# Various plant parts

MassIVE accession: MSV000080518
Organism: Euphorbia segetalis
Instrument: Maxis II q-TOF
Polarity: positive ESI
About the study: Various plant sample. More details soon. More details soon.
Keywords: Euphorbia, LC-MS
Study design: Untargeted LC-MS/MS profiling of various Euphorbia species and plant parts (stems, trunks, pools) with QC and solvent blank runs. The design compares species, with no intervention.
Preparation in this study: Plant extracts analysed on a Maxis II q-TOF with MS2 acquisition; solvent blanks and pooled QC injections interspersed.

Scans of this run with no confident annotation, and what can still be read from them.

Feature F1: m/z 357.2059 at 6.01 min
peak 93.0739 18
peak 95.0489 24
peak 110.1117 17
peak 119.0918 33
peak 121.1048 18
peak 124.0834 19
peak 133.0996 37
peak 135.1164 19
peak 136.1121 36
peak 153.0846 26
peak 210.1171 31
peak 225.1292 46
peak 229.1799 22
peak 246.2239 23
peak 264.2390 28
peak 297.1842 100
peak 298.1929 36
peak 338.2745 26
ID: Best ion formula, uncertain: C22H29O4+. Some main peaks are unassigned, so the spectrum may be mixed.

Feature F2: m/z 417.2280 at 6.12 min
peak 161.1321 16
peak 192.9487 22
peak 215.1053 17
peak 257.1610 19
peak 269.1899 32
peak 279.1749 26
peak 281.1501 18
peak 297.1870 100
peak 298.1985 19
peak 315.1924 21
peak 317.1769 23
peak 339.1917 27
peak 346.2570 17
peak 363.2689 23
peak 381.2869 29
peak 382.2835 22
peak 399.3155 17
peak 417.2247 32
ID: Best ion formula, uncertain: C24H33O6+. Some main peaks are unassigned, so the spectrum may be mixed.

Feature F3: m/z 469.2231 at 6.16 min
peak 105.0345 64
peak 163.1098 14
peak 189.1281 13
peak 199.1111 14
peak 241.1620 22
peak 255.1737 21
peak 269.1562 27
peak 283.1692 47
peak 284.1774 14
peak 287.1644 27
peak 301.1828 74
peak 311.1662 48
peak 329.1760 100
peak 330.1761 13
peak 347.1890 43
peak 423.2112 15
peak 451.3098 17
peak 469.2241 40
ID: Formula: undetermined. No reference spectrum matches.

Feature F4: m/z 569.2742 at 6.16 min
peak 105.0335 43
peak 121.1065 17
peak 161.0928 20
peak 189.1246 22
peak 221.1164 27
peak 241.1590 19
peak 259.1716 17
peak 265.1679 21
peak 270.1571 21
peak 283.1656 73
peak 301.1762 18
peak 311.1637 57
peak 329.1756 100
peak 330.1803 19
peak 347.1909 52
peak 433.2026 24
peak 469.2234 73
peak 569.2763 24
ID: Best ion formula, uncertain: C32H41O9+. Another ion of the same compound would help confirm this.

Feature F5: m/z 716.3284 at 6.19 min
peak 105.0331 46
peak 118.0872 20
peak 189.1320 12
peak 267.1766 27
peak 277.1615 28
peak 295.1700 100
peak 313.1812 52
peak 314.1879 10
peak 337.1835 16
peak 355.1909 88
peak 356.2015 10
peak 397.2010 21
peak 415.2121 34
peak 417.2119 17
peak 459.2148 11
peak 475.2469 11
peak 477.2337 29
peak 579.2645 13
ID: Composition C37H50NO13+; not identified further. Estimated probability 1.00.
Peaks: 579.2645 C29H41NO11+•; 477.2337 C22H37O11+; 475.2469 C30H35O5+; 459.2148 C29H31O5+; 417.2119 C20H33O9+; 415.2121 C24H31O6+; 397.2010 C24H29O5+; 356.2015 C25H26NO+; 355.1909 C22H27O4+; 337.1835 C15H29O8+; 313.1812 C23H23N+•; 105.0331 C7H5O+

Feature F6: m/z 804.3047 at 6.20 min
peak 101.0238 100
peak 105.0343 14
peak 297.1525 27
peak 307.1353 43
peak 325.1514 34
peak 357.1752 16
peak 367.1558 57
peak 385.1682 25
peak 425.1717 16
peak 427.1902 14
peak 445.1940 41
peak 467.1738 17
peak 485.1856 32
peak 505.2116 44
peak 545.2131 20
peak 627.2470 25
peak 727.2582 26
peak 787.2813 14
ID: Fragments with one fitting formula: 101.0238 C4H5O3+. Formula: undetermined. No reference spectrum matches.

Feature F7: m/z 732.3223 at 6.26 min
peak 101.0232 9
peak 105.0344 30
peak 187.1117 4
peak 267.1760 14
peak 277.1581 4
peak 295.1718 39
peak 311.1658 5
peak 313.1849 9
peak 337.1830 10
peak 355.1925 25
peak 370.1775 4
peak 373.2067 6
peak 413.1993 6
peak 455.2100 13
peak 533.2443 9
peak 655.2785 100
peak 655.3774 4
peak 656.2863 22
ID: Composition C37H50NO14+; not identified further.

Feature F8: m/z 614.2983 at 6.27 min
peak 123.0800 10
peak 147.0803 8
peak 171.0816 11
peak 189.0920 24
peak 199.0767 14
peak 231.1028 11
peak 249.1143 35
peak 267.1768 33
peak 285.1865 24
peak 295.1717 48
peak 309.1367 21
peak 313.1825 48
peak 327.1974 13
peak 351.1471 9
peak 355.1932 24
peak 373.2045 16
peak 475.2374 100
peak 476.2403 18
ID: Composition C33H44NO10+; not identified further.

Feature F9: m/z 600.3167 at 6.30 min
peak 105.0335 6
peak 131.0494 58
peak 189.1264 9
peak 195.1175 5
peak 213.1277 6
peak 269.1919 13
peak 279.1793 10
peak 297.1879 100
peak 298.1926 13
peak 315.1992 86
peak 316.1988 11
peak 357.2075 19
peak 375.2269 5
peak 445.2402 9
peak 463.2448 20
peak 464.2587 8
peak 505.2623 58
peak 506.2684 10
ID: Ion C33H46NO9+, likely [M+NH4]+ of C33H42O9; structure open.

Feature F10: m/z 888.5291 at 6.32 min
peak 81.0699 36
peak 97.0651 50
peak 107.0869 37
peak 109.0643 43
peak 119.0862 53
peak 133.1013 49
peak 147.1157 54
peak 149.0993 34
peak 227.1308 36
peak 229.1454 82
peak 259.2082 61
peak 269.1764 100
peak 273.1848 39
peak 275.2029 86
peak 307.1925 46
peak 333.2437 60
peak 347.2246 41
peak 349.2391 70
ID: Fragments with one fitting formula: 147.1157 C11H15+, 97.0651 C6H9O+, 81.0699 C6H9+. Formula: undetermined. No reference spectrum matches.

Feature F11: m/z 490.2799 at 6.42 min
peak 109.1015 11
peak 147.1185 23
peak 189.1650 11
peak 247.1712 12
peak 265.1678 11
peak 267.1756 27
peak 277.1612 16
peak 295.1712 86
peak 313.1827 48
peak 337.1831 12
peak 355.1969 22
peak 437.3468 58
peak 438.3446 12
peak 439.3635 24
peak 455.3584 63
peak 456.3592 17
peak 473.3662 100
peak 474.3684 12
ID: Composition C27H40NO7+; not identified further. Some main peaks are unassigned, so the spectrum may be mixed.

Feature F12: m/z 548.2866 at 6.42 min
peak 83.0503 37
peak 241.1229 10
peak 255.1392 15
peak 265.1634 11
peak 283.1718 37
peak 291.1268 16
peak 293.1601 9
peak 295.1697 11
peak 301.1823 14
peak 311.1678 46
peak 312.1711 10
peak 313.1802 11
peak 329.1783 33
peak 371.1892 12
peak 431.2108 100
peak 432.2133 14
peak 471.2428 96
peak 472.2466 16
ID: Composition C29H42NO9+; not identified further.

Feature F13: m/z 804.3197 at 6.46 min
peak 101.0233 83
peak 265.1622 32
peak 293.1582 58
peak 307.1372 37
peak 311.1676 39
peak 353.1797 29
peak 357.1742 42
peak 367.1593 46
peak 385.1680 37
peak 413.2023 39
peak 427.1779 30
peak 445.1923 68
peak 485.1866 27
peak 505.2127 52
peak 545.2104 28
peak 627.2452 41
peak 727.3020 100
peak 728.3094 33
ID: Fragments with one fitting formula: 101.0233 C4H5O3+. Formula: undetermined. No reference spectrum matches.

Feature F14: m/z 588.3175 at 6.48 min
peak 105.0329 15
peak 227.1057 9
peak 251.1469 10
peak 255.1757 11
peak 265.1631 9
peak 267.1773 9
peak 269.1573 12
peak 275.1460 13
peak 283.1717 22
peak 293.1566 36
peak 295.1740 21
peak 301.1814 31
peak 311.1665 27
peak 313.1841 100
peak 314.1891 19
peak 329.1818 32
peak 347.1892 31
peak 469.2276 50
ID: Tentative formulas, best first: C27H51NNaO9S+ (100% of fragment height). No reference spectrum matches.

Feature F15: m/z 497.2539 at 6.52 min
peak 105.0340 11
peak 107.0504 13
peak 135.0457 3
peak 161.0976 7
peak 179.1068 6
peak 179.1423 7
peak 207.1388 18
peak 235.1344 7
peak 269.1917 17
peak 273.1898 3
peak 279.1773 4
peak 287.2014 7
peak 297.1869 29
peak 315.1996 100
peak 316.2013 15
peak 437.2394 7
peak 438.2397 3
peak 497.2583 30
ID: Best ion formula, uncertain: C29H37O7+. This scan alone may not settle the call.
